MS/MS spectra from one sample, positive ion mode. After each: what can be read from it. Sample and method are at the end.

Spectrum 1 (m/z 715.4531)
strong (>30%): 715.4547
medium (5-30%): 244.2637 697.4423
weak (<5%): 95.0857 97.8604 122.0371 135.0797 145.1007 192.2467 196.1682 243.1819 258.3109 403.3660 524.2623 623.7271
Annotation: Neutral losses: H2O to 697.4423. Low-mass fragments fit 145.1007 C11H13+, 95.0857 C7H11+. Retention 9.1 min.

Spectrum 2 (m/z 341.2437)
strong (>30%): 141.0658 [C6H9N2O2+] 142.0499 [C6H8NO3+] 159.0765 [C6H11N2O3+] 207.1016 235.0965
medium (5-30%): 85.0285 [C4H5O2+] 95.0855 [C7H11+] 113.0232 [C5H5O3+] 145.0493 [C6H9O4+] 197.1533 [C12H21O2+] 226.2167 [C14H28NO+] 253.1062 267.1213
weak (<5%): 81.0700 109.1010 [C8H13+] 127.0751 133.1009 179.1061
Annotation: Likely formula C18H32N2O4 ([M+H]+, ion C18H33N2O4+). Estimated probability 0.88. Retention 9.9 min.

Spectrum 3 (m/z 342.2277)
strong (>30%): 275.1640 [C17H23O3+ loss of CH9NO2] 279.1953 [C17H27O3+ loss of CH5NO2]
medium (5-30%): 81.0701 [C6H9+] 93.0698 [C7H9+] 97.0648 [C6H9O+] 109.1013 [C8H13+] 111.0802 [C7H11O+] 115.0388 [C5H7O3+] 145.1013 [C11H13+] 149.0963 [C10H13O+] 191.1061 229.1589 [C16H21O+] 247.1694 [C16H23O2+ loss of C2H9NO3] 268.1780 282.1929 293.1741 [C17H25O4+ loss of CH7NO] 310.1873 325.2007 [C18H29O5+ loss of NH3]
Annotation: Tentative composition C18H32NO5+. Estimated probability 0.82. Retention 10.0 min.

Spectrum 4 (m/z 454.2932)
strong (>30%): 81.0701 [C6H9+] 93.0699 [C7H9+] 95.0858 [C7H11+] 105.0700 [C8H9+] 107.0856 [C8H11+] 109.1012 [C8H13+] 119.0855 [C9H11+] 121.1010 [C9H13+] 123.0804 [C8H11O+] 133.1011 [C10H13+] 135.0805 [C9H11O+] 137.0959 [C9H13O+] 145.1010 [C11H13+] 149.0959 [C10H13O+] 155.1067 [C9H15O2+] 167.1068 [C10H15O2+] 210.1861 [C13H24NO+] 211.1887
Annotation: A weak lead: LPE 16:0, C21H44NO7P, [M+H]+. This scan alone may not settle the call. Estimated probability 0.70. Retention 10.2 min.

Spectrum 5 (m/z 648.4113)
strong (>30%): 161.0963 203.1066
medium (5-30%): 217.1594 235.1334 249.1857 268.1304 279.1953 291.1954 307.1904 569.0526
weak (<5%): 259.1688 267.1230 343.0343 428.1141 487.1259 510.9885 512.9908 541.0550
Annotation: Candidate ion formulas, none certain: C36H58NO9+, score 0.61. If C36H58NO9+: assigned ions: 307.1904 C18H27O4+, 291.1954 C18H27O3+, 279.1953 C17H27O3+, 249.1857 C16H25O2+, 235.1334 C14H19O3+, 217.1594 C15H21O+, 203.1066 C13H15O2+, 161.0963 C11H13O+. Retention 11.4 min.

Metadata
Source given for the study: environmental samples
Acquired on: Q Exactive
Preparation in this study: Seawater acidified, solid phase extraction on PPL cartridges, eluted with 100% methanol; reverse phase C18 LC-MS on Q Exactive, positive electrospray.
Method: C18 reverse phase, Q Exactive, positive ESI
Extract: solid phase extraction (PPL), methanol
Material: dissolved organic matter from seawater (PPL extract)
Project: Lab ETNP 2017 and 2018
MassIVE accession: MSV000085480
